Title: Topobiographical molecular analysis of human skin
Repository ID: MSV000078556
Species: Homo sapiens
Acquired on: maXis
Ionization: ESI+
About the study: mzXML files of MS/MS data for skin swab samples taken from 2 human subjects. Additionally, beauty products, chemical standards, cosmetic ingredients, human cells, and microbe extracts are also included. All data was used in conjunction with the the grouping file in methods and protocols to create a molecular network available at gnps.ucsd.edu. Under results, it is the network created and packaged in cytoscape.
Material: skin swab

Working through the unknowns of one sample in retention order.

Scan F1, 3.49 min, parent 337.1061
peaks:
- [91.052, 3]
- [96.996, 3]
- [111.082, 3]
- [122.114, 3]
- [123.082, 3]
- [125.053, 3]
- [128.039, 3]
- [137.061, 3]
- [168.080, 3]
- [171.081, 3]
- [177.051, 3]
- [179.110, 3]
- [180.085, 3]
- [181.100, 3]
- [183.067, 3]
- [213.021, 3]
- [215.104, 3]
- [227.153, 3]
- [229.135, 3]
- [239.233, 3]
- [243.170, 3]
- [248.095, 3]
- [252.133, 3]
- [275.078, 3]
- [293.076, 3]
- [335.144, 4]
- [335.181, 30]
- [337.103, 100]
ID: Best ion formula, uncertain: C20H17O5+. Possibly formed in the source.

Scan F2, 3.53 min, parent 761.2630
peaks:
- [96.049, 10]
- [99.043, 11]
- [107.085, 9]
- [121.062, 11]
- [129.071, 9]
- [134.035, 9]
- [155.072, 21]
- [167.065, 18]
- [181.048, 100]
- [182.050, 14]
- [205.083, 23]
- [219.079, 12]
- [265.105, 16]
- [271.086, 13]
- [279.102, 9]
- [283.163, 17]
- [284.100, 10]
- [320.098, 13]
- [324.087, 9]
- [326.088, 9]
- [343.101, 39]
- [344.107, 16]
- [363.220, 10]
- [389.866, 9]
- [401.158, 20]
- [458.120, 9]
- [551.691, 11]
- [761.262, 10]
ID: Likely formula C37H44O17 ([M+H]+, ion C37H45O17+). This scan alone may not settle the call.
Ranked candidates for C37H44O17 [M+H]+: 0.17 COc1cc(C(=O)OCC2OC(Oc3c(OC)cc(C4OCC5C(c6cc(OC)c(O)c(OC)c6)OCC45)cc3OC)C(O)C(O)C2O)cc(OC)c1O (in silico); 0.83 not listed

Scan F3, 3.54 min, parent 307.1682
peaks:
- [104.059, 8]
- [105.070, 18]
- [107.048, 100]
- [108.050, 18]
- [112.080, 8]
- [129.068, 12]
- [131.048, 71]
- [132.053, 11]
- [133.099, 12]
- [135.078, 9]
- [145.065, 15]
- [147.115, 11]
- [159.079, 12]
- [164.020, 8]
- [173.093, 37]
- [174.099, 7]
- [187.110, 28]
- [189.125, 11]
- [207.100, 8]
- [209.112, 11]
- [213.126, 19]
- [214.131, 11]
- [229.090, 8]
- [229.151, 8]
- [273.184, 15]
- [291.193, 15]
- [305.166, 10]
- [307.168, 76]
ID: Best ion formula, uncertain: C21H23O2+. This scan alone may not settle the call.

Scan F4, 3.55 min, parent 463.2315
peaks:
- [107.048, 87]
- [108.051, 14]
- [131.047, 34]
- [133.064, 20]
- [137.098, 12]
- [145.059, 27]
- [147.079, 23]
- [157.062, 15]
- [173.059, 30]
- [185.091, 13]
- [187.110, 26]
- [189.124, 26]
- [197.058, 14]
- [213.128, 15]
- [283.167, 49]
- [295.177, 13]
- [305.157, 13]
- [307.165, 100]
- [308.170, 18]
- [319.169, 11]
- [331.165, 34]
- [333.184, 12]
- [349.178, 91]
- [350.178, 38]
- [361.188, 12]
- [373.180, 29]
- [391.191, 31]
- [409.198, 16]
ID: Likely formula C25H34O8 ([M+H]+, ion C25H35O8+).
Ranked candidates for C25H34O8 [M+H]+: 0.10 OCC1OC(OC(CCCCc2ccc(O)cc2)CCc2ccc(O)cc2)C(O)C(O)C1O; 0.90 not listed

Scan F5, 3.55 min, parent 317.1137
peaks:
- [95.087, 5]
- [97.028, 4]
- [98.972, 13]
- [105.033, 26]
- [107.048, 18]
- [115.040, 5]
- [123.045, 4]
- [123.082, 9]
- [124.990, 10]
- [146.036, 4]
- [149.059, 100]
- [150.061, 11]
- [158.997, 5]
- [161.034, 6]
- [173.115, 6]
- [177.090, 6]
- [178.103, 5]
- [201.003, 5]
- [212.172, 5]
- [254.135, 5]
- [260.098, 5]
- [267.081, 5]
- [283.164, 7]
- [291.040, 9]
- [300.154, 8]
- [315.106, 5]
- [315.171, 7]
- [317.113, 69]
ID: Likely formula C19H18O3 ([M+Na]+, ion C19H18NaO3+). This ion alone may not settle the call.

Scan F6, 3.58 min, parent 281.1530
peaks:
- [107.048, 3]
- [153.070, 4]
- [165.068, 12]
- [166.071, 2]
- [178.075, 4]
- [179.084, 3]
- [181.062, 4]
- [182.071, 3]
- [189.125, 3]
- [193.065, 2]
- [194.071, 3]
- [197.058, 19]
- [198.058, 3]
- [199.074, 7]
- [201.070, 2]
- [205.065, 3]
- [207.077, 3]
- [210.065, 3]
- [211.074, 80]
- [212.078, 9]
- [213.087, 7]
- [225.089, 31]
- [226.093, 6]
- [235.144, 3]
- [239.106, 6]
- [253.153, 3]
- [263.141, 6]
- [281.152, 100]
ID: Fragments: 239.106 C16H15O2+, 225.089 C15H13O2+, 211.074 C14H11O2+, 199.074 C13H11O2+, 197.058 C13H9O2+, 165.068 C13H9+. Likely formula C19H20O2 ([M+H]+, ion C19H21O2+).
Ranked candidates for C19H20O2 [M+H]+: 0.07 Oc1ccc2cc1-c1cc(ccc1O)CCCC=CCC2 (in silico); 0.04 Oc1ccc2cc1Oc1ccc(cc1)CCCC=CCC2; 0.89 not listed

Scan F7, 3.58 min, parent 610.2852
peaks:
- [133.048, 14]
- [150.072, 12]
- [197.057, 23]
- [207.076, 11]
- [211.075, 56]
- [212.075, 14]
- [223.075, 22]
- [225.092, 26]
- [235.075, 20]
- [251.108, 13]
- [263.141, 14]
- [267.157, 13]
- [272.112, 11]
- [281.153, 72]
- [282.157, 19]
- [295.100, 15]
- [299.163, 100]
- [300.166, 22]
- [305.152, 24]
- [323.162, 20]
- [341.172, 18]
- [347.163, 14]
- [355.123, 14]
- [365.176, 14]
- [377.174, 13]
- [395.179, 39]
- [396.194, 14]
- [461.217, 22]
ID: Best ion formula, uncertain: C30H44NO12+.

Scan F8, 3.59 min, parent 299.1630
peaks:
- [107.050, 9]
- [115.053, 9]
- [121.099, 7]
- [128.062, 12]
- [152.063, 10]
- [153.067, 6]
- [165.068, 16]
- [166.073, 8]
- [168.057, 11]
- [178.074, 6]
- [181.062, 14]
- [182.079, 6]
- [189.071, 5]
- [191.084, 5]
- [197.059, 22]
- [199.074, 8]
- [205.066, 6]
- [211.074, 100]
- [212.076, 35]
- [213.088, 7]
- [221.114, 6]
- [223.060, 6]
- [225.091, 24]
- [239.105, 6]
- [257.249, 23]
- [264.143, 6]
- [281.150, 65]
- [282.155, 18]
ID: Likely formula C19H22O3 ([M+H]+, ion C19H23O3+).
Ranked candidates for C19H22O3 [M+H]+: 0.10 Acerogenin B, Oc1ccc2cc1Oc1ccc(cc1)CCCCC(O)CC2; 0.07 Oc1ccc2cc1-c1cc(ccc1O)CCC(O)CCCC2; 0.06 acerogenin A, Oc1ccc2cc1Oc1ccc(cc1)CCC(O)CCCC2; 0.77 not listed

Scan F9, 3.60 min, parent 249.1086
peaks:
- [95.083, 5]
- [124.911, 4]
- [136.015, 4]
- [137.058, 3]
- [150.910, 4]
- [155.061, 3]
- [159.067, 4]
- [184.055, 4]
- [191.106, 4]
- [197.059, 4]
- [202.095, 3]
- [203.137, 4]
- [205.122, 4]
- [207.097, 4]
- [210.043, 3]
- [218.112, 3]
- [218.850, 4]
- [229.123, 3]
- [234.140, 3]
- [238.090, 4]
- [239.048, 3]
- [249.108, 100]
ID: The ion is C12H18NaO4+. This ion alone may not settle the call.

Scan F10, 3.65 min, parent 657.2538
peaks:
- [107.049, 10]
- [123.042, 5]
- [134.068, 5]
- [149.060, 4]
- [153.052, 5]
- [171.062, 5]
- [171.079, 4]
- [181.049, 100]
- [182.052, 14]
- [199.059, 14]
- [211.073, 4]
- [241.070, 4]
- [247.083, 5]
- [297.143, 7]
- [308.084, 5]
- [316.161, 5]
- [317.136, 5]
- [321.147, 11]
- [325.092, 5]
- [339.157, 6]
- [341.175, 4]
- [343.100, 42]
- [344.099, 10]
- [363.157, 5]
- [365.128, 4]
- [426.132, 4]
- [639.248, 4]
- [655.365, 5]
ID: Best ion formula, uncertain: C34H41O13+. This scan alone may not settle the call.

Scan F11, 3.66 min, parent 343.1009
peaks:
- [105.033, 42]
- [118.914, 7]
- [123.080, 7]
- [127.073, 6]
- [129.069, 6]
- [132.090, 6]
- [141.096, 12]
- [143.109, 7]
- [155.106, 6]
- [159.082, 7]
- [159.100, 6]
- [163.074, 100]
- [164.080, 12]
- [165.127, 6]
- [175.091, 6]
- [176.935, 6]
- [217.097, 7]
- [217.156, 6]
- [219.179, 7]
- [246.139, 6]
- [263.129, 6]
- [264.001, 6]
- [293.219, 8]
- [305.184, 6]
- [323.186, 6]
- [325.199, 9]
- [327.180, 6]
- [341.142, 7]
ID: Best ion formula, uncertain: C15H19O9+. The call may need more than this one scan.
Ranked candidates for C15H20O10 [M+H-H2O]+: 0.23 COc1cc(C(=O)OCC2OC(O)C(O)C(O)C2O)cc(OC)c1O; 0.04 Benzoic acid + 1O, 2MeO, O-Hex, COc1cc(C(=O)OC2OC(CO)C(O)C(O)C2O)cc(OC)c1O; 0.73 not listed

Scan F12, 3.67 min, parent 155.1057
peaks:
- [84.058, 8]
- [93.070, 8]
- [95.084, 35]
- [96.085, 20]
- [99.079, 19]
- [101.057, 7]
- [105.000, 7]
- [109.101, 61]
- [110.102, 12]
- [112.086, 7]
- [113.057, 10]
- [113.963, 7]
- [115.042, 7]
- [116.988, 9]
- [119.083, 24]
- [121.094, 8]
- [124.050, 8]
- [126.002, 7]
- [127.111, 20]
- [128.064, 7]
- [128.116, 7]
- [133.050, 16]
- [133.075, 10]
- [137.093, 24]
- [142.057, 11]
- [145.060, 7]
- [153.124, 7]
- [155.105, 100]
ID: Best ion formula, uncertain: C9H15O2+.
Ranked candidates for C9H14O2 [M+H]+: 0.07 5-pentyl-3H-furan-2-one, CCCCCC1=CCC(=O)O1; 0.05 Octahydrocoumarin, trans-(-)-, O=C1CCC2CCCCC2O1; 0.03 CC1(C)CCC2OC(=O)CC21; 0.03 (2-Hydroxymethyl-cyclohexyl)-acetic acid lactone, O=C1CC2CCCCC2CO1; 0.82 not listed

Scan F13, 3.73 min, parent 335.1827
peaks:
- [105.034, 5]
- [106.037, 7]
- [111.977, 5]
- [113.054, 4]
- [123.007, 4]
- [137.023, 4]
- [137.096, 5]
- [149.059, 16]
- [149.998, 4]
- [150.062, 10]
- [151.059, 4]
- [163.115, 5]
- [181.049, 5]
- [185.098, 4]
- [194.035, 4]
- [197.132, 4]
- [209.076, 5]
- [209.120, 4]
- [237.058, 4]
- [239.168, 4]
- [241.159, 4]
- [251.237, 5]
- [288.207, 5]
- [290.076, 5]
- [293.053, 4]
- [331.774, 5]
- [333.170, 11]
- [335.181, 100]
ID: Best ion formula, uncertain: C17H28NaO5+. This ion alone may not settle the call.

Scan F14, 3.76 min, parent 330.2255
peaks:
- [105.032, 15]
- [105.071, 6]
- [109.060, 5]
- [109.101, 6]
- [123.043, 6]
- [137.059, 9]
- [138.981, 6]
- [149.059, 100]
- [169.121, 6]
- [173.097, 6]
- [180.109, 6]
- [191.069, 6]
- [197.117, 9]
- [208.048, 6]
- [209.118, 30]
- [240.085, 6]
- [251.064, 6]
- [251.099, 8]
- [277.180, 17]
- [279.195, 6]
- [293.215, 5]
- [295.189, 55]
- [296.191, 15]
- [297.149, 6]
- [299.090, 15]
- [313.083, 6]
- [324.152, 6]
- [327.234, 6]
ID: Best ion formula, uncertain: C17H32NO5+. This scan alone may not settle the call.

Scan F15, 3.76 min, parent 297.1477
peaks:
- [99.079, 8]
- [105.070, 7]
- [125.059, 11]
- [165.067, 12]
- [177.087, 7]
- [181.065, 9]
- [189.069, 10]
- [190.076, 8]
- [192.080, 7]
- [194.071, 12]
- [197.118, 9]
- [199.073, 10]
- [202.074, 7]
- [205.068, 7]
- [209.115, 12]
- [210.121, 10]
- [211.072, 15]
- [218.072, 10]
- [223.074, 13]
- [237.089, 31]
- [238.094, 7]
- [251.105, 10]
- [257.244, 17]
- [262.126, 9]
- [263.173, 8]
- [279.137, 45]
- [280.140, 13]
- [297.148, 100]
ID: Best ion formula, uncertain: C19H21O3+.

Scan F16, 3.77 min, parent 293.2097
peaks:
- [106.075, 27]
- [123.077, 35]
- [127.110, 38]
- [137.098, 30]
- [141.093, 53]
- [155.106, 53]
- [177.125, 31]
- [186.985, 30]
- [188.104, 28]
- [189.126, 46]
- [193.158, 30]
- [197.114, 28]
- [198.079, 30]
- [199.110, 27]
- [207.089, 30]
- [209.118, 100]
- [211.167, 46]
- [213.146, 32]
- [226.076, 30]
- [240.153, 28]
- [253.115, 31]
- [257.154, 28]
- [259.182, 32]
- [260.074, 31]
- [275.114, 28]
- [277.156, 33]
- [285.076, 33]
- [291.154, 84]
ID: Best ion formula, uncertain: C18H29O3+. This scan alone may not settle the call.

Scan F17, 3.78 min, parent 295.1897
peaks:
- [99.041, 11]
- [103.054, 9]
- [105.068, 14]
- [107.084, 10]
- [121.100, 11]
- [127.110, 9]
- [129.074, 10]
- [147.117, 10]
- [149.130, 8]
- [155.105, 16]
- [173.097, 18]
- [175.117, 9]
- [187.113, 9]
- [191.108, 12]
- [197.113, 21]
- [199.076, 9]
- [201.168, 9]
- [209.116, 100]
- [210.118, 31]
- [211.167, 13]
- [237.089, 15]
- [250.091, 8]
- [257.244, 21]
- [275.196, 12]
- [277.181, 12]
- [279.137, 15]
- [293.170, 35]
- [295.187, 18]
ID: Best ion formula, uncertain: C17H27O4+. This scan alone may not settle the call.

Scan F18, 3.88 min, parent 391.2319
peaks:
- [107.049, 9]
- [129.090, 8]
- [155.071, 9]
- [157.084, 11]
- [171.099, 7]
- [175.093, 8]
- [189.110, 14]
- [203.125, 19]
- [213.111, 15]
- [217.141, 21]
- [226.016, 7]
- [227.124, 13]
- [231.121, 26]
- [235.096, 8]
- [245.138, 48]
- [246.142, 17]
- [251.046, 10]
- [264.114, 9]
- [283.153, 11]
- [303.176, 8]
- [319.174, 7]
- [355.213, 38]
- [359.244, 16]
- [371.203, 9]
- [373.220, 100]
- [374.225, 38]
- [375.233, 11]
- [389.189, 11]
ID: Best ion formula, uncertain: C19H35O8+.

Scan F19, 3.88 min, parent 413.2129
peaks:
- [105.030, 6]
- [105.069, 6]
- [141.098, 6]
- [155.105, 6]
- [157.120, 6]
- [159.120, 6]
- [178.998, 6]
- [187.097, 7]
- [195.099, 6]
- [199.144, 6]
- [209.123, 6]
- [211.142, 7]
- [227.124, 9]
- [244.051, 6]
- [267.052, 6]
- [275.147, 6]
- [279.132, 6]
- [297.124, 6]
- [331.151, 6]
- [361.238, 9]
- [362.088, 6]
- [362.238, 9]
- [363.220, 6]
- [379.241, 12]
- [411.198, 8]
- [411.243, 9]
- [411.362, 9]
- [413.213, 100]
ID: The ion is C19H34NaO8+. This ion alone may not settle the call.
